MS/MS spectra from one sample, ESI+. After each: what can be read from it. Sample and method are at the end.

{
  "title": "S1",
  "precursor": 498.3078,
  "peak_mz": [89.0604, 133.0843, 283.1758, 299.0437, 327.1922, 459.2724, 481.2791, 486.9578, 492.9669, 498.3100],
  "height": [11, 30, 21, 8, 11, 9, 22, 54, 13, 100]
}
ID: By mass alone: 89.0604 C4H9O2+. tR 0.3 min.

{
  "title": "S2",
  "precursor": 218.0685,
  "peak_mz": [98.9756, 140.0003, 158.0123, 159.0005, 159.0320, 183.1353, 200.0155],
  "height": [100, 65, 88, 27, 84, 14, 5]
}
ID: Likely calcium adduct ion: CaC5H17NO4Na+. Estimated probability 0.55. tR 0.3 min.

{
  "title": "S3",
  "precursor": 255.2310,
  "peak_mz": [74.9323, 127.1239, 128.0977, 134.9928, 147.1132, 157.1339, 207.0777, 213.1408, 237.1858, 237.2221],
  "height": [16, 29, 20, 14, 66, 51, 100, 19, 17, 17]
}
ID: Ion formula probably C16H31O2+. tR 0.3 min.

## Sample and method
Source: Homo sapiens
Sample metadata: treatment: vehicle control (untreated); method: positive ion mode; material: white adipose tissue
Project: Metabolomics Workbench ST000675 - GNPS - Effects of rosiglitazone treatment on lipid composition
